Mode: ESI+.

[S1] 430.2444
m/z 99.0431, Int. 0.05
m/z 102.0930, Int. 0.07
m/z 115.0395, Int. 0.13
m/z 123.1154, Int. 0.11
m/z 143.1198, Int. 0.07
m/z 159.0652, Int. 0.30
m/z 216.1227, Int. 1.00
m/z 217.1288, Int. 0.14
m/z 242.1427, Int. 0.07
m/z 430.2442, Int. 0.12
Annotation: Likely COC(=O)CCC(=O)OCCN1C(C)(C)CC(OC(=O)CCC(=O)OC)CC1(C)C (C21H35NO8, [M+H]+). Class: Carboxylic acids and derivatives. Observed at 235 s.
Peak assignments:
- 99.0431 C5H7O2+
- 115.0395 C5H7O3+
- 159.0652 C7H11O4+
- 216.1227 C10H18NO4+
- 430.2442 C21H36NO8+ (precursor)
Ranked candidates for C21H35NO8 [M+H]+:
- COC(=O)CCC(=O)OCCN1C(C)(C)CC(OC(=O)CCC(=O)OC)CC1(C)C: 0.78
- none of these: 0.22

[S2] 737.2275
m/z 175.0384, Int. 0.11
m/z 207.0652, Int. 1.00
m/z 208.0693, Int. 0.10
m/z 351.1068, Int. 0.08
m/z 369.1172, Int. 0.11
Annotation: C34H41O18+; most likely C34H42O19 as [M+H-H2O]+. No structure assigned. Observed at 239 s.
Peak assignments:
- 175.0384 C10H7O3+
- 207.0652 C11H11O4+
- 351.1068 C17H19O8+
- 369.1172 C17H21O9+
Ranked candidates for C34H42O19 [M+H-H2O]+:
- 1,2-Disinapoylgentiobiose, COc1cc(C=CC(=O)OC2OC(COC3OC(CO)C(O)C(O)C3O)C(O)C(O)C2OC(=O)C=Cc2cc(OC)c(O)c(OC)c2)cc(OC)c1O: 0.06
- 3',6-Disinapoylsucrose, COc1cc(C=CC(=O)OCC2OC(OC3(CO)OC(CO)C(O)C3OC(=O)C=Cc3cc(OC)c(O)c(OC)c3)C(O)C(O)C2O)cc(OC)c1O: 0.06
- COc1cc(C=CC(=O)OCC2OC(CO)(OC3OC(CO)C(O)C(OC(=O)C=Cc4cc(OC)c(O)c(OC)c4)C3O)C(O)C2O)cc(OC)c1O: 0.03
- none of these: 0.85

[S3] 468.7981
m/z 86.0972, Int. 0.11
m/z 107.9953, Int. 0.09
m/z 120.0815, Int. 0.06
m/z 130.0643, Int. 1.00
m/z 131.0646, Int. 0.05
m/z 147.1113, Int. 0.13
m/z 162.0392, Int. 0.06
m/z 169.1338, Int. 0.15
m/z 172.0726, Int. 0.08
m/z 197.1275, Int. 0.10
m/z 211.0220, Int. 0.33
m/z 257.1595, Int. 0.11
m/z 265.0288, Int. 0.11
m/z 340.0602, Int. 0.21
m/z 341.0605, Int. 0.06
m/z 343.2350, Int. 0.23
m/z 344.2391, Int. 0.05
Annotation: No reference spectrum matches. No confident formula. Small ions: 120.0815 C8H10N+, 86.0972 C5H12N+. Observed at 240 s.

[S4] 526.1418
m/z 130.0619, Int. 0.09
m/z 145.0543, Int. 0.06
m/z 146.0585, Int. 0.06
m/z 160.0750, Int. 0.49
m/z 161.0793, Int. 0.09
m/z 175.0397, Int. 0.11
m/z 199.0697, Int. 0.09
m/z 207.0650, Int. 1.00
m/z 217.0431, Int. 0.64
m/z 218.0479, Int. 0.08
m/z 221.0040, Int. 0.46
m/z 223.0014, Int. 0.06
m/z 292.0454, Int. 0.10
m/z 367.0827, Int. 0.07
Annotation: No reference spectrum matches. No confident formula. Observed at 252 s.

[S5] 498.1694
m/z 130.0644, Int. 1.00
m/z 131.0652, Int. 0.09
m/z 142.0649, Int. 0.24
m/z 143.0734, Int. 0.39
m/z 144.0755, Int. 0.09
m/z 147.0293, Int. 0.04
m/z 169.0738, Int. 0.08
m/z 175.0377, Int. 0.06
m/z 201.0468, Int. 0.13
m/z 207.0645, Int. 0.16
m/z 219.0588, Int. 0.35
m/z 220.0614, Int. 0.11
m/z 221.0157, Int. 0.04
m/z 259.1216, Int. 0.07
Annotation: Ion formula probably C25H28N3O6S+. Observed at 254 s.
Peak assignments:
- 130.0644 C9H8N+
- 142.0649 C10H8N+
- 143.0734 C10H9N+•
- 147.0293 C5H7O5+
- 201.0468 C11H9N2S+
- 207.0645 C11H11O4+
- 219.0588 C11H11N2OS+
- 259.1216 C18H15N2+

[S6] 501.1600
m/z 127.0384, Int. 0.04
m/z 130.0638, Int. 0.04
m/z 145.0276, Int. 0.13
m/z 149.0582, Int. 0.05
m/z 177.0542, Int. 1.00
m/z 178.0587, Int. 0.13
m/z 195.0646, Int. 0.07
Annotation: C22H29O13+; most likely C22H30O14 as [M+H-H2O]+. No structure assigned. Class: Cinnamic acids and derivatives. Observed at 257 s.
Peak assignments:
- 127.0384 C6H7O3+
- 145.0276 C9H5O2+
- 177.0542 C10H9O3+
- 195.0646 C10H11O4+
Ranked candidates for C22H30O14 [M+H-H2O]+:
- Sibiricose A5, COc1cc(C=CC(=O)OC2C(O)C(CO)OC2(CO)OC2OC(CO)C(O)C(O)C2O)ccc1O: 0.08
- Arillatose B, COc1cc(C=CC(=O)OCC2OC(OC3(CO)OC(CO)C(O)C3O)C(O)C(O)C2O)ccc1O: 0.06
- none of these: 0.86

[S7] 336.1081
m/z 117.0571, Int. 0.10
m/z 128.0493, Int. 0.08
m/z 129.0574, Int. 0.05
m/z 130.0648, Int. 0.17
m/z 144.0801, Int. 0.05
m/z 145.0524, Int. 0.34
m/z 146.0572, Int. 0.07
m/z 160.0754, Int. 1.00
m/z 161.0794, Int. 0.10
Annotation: Tentatively COn1cc(CC2(O)C(=O)OC3C(O)COC32O)c2ccccc21 or a related isomer (C16H17NO7, [M+H]+). Observed at 258 s.
Peak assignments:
- 128.0493 C9H6N+
- 130.0648 C9H8N+
- 144.0801 C10H10N+
- 145.0524 C9H7NO+•
- 160.0754 C10H10NO+
Ranked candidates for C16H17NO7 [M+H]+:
- COn1cc(CC2(O)C(=O)OC3C(O)COC32O)c2ccccc21: 0.53
- none of these: 0.47

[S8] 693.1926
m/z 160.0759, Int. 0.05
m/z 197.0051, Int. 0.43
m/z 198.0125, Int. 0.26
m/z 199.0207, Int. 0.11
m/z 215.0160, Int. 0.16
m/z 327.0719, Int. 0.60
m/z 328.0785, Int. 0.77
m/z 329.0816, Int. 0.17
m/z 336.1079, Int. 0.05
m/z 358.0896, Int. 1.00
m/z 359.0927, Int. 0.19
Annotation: Ion formula probably C32H34N2NaO14+. Observed at 259 s.
Peak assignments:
- 160.0759 C10H10NO+
- 328.0785 C15H15NNaO6+
- 336.1079 C16H18NO7+

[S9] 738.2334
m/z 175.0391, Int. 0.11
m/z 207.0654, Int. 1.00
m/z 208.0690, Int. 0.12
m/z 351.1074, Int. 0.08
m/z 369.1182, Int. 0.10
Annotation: Tentatively COc1cc(C=CC(=O)OC2C(OC3(CO)OC(CO)C(O)C3OC(=O)C=Cc3cc(OC)c(O)c(OC)c3)OC(CO)C(O)C2O)cc(OC)c1O or a related isomer (C34H42O19, [M+H-H2O]+). What was isolated is the M+1 isotope of that ion. Observed at 271 s.

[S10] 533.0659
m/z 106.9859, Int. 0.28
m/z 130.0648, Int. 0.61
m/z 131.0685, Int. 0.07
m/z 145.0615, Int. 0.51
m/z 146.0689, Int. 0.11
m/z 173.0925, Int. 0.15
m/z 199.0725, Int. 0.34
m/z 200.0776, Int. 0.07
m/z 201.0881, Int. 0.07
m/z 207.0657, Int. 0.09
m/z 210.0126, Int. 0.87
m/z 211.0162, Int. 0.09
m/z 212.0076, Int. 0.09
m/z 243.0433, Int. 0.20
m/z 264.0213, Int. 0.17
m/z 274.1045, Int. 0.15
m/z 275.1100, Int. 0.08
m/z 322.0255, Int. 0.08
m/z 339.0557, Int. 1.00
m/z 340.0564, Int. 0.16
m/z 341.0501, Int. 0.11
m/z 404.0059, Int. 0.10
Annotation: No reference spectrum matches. No confident formula. Small ions: 130.0648 C9H8N+. Possible markers: 130.0648 (indole methylene). Observed at 283 s.

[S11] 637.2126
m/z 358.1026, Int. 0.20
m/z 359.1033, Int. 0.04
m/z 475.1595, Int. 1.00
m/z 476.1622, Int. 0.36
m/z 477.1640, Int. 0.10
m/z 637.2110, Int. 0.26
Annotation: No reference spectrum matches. Tentative formulas, best first: C34H39O8P2+, score 0.13. Precursor loses C6H10O5 to 475.1595. Observed at 325 s.

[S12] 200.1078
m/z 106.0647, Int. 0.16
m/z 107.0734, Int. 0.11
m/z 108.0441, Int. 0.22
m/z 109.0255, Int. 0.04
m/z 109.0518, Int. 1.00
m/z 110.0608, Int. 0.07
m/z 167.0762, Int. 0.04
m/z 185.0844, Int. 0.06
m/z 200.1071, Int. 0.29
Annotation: Tentatively 3-(4-methylanilino)phenol, Cc1ccc(Nc2cccc(O)c2)cc1 or a related isomer (C13H13NO, [M+H]+). Class: Benzene and substituted derivatives. Observed at 337 s.
Peak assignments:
- 106.0647 C7H8N+
- 107.0734 C7H9N+•
- 108.0441 C6H6NO+
- 109.0518 C6H7NO+•
- 110.0608 C6H8NO+
- 200.1071 C13H14NO+ (precursor)

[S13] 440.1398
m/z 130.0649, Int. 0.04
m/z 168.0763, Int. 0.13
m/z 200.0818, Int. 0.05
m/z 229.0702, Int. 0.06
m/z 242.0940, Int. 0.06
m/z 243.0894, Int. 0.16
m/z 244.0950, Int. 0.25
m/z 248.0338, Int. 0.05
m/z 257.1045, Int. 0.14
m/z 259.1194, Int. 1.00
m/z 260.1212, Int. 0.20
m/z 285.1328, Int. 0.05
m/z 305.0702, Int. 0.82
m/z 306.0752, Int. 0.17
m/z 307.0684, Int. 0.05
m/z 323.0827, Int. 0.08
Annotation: Ion formula probably C21H22N5O4S+. Observed at 352 s.
Peak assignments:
- 130.0649 C9H8N+
- 168.0763 C7H10N3O2+
- 229.0702 C11H9N4O2+
- 259.1194 C13H15N4O2+
- 305.0702 C13H13N4O3S+

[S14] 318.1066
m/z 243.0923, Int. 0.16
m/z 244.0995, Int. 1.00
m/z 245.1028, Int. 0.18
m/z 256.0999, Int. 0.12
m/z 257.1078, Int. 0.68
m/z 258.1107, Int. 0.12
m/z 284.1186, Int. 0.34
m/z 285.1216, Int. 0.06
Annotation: C19H16N3S+; most likely C19H15N3S as [M+H]+. No structure assigned. Observed at 370 s.
Peak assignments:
- 243.0923 C17H11N2+
- 244.0995 C17H12N2+•
- 256.0999 C18H12N2+•
- 257.1078 C18H13N2+
- 284.1186 C19H14N3+

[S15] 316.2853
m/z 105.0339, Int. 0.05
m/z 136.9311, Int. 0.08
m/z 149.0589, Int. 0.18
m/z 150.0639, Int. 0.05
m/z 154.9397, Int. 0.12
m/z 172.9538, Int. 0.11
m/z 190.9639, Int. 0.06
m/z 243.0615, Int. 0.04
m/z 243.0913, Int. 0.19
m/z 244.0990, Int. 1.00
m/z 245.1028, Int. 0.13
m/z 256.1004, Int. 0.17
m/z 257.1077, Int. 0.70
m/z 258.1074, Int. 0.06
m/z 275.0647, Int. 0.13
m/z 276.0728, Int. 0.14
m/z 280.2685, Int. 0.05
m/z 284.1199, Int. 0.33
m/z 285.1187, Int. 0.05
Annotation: Ion formula probably C18H38NO3+. This spectrum alone may not be enough to confirm it. Some main peaks are unassigned, so the spectrum may be mixed. Observed at 373 s.

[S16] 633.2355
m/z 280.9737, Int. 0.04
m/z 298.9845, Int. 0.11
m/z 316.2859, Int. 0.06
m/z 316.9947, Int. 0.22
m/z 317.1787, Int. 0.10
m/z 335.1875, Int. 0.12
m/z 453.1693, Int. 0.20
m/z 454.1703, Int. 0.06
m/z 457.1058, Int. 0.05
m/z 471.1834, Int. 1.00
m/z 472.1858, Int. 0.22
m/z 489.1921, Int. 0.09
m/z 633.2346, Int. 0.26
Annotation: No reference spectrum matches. No confident formula. Precursor loses C6H10O5 to 471.1834, C6H12O6 to 453.1693. Observed at 375 s.

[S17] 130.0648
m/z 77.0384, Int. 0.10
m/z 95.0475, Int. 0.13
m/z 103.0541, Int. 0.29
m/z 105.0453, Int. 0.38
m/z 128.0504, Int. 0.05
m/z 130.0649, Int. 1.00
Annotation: Composition C9H8N+; not identified further. Observed at 384 s.

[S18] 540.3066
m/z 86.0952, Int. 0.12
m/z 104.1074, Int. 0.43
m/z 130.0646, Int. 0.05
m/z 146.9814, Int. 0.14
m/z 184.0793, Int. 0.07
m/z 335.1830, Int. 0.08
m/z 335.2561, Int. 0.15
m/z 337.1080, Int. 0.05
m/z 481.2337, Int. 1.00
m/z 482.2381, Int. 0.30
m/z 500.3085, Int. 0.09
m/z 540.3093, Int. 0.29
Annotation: C26H48NNaO7P+; most likely C26H48NO7P as [M+Na]+. No structure assigned. Class: Glycerophospholipids. Observed at 393 s.
Peak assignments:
- 86.0952 C5H12N+
- 104.1074 C5H14NO+
- 130.0646 C9H8N+
- 146.9814 C2H5NaO4P+
- 481.2337 C23H39NaO7P+
- 540.3093 C26H48NNaO7P+ (precursor)

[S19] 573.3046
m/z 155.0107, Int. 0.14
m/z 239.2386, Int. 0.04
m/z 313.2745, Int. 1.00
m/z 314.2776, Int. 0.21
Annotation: Likely the lipid LPI 16:0 (C25H49O12P, [M+H]+). Observed at 410 s.
Peak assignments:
- 155.0107 C3H8O5P+
- 239.2386 C16H31O+
- 313.2745 C19H37O3+

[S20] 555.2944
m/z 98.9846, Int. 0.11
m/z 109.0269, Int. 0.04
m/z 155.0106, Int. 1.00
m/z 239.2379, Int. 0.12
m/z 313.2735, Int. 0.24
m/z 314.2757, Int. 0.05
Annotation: Likely the lipid LPI 16:0 (C25H49O12P, [M+H-H2O]+). Observed at 410 s.
Peak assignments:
- 98.9846 H4O4P+
- 155.0106 C3H8O5P+
- 239.2379 C16H31O+
- 313.2735 C19H37O3+

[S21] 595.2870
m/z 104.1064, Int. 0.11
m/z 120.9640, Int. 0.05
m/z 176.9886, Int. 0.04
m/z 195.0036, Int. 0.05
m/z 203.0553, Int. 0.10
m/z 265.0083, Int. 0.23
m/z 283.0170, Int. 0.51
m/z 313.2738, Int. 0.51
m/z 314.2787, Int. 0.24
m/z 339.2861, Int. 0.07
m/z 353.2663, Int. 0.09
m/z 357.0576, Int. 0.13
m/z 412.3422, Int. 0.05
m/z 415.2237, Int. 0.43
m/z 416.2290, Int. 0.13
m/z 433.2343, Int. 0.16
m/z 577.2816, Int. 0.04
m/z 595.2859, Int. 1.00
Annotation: Likely the lipid LPI 16:0 (C25H49O12P, [M+Na]+). Observed at 411 s.
Peak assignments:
- 203.0553 C8H11O6+
- 265.0083 C6H11NaO8P+
- 313.2738 C19H37O3+
- 339.2861 C19H40NaO3+
- 415.2237 C19H37NaO6P+
- 595.2859 C25H49NaO12P+ (precursor)

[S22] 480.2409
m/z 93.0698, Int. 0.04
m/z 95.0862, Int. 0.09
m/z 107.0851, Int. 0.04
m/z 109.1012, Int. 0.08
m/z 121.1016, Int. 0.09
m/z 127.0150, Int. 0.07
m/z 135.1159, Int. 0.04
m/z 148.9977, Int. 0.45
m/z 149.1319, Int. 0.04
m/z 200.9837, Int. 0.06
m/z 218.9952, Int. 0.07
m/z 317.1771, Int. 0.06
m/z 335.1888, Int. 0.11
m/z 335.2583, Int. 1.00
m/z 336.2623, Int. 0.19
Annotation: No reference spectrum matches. No confident formula. Small ions: 121.1016 C9H13+, 109.1012 C8H13+, 95.0862 C7H11+. Observed at 426 s.

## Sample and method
Source given for the study: food metagenome
Mass spectrometer: maXis
Material: brussel sprout
Method: C18 RP-UHPLC, maXis Impact QTOF, positive mode
Treatment: raw
Extract: ethanol
Project: Qiime2 Metabolomics Plugin - Tutorial - Categorical Data
Tags: categorical data, food
Repository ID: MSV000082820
